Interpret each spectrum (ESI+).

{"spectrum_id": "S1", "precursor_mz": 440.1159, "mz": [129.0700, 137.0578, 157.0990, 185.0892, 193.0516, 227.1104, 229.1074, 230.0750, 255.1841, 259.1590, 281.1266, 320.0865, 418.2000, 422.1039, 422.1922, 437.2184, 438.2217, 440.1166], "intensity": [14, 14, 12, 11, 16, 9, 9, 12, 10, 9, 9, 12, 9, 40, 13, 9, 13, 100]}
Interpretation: Losses from the precursor: H2O to 422.1039. Elutes at 141 s.

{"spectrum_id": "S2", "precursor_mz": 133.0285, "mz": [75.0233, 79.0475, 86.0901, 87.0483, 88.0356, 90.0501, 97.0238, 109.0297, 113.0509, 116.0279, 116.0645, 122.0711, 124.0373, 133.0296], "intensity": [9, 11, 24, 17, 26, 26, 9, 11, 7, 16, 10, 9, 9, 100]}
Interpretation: Best ion formula, uncertain: C8H5O2+. Another ion of the same compound would help confirm this. Elutes at 17 s.

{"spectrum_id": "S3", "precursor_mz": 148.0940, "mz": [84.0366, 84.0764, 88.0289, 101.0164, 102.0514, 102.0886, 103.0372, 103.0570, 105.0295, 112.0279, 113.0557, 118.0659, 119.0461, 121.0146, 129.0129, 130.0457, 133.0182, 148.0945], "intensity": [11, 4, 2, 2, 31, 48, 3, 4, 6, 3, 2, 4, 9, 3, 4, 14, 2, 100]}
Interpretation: Losses from the precursor: CH2O2 to 102.0886, C2H6O to 102.0514. Elutes at 21 s.

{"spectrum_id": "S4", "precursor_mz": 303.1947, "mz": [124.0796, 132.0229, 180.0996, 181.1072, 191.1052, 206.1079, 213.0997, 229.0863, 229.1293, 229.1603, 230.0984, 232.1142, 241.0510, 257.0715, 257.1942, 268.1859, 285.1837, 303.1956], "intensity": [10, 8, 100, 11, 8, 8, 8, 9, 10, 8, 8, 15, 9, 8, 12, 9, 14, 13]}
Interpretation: Composition C19H27O3+; not identified further. A better scan would help confirm this. Much of the strong signal is not assigned to this ion. Elutes at 191 s.

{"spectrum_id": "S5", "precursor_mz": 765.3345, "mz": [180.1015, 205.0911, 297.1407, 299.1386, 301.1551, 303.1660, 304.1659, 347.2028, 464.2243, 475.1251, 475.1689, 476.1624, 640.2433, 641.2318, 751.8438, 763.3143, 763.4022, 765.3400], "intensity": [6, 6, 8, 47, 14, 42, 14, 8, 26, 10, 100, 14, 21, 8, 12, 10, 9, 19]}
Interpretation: Ion C39H49N4O12+, likely [M+H]+ of C39H48N4O12; structure open. A better scan would help confirm this. Elutes at 215 s.
Assigned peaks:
- 641.2318 = C32H37N2O12+
- 476.1624 = C19H28N2O12+•
- 475.1689 = C23H27N2O9+
- 301.1551 = C20H19N3+•
- 299.1386 = C17H19N2O3+
- 180.1015 = C10H14NO2+

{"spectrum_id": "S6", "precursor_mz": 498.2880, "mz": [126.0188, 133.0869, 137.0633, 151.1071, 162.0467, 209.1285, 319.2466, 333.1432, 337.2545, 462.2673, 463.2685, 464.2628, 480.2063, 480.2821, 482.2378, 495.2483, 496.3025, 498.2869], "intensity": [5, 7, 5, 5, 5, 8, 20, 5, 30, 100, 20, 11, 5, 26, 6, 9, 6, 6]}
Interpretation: Composition C26H44NO6S+; not identified further. Elutes at 193 s.

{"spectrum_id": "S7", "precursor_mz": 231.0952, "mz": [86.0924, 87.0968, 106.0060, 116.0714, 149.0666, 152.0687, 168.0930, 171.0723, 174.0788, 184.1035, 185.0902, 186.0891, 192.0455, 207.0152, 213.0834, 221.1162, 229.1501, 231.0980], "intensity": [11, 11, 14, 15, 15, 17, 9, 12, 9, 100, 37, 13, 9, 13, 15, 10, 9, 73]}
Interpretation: Losses from the precursor: H2O to 213.0834, CH2O2 to 185.0902, C2H4O2 to 171.0723. Elutes at 21 s.

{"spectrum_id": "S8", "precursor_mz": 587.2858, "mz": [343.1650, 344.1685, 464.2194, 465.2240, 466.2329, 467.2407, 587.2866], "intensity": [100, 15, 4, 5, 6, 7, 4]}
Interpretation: Ion C33H39N4O6+, likely [M+H]+ of C33H38N4O6; structure open. Elutes at 185 s.

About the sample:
Source: Homo sapiens
Instrument: maXis
This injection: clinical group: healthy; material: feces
Project: DrugMetabolism
